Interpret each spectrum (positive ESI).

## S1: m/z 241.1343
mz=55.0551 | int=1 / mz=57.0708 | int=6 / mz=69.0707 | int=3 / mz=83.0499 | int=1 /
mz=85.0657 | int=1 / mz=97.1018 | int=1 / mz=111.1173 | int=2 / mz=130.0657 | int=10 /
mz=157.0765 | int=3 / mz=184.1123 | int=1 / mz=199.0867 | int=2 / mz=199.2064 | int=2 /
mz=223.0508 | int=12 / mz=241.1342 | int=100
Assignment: Precursor loses C3H6 to 199.0867. Ion formula probably C15H17N2O+. Estimated probability 0.66. Elutes at 15.2 min.
Structure candidates for C15H16N2O [M+H]+, most likely first: 1-(3-methylbutanoyl)-2H-quinoline-2-carbonitrile, CC(C)CC(=O)N1c2ccccc2C=CC1C#N: 6%; Labradorin 1, CC(C)Cc1ncc(-c2c[nH]c3ccccc23)o1: 6%; 2-[(2S)-butan-2-yl]-5-(1H-indol-3-yl)-1,3-oxazole, CCC(C)c1ncc(-c2c[nH]c3ccccc23)o1: 3%; none of these: 85%

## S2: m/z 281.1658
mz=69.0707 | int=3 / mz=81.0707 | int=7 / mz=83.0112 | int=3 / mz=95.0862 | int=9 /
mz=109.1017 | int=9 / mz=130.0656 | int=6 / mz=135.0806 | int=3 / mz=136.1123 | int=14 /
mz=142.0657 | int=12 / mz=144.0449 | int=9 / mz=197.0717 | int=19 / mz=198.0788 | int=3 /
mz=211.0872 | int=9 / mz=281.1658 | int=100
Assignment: Formula candidates: C18H21N2O+, score 0.62. The first would be C18H20N2O as [M+H]+. Assuming C18H21N2O+: assigned ions: 197.0717 C12H9N2O+, 142.0657 C10H8N+, 136.1123 C9H14N+. Elutes at 15.3 min.

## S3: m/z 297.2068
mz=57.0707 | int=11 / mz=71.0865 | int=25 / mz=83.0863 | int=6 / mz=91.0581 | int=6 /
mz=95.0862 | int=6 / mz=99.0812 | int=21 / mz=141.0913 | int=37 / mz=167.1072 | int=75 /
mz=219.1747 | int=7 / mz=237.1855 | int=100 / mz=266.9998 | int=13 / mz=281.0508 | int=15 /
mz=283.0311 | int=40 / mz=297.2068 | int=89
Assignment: Precursor loses C2H4O2 to 237.1855. Ion formula probably C17H29O4+. Estimated probability 0.58. Elutes at 15.2 min.

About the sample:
Sample origin: Pseudomonas plecoglossicida
Mass spectrometer: Q Exactive
Preparation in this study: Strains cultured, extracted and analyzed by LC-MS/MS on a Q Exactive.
Strain: YNA158
Project: Tiny Earth JGI strains Batch 1
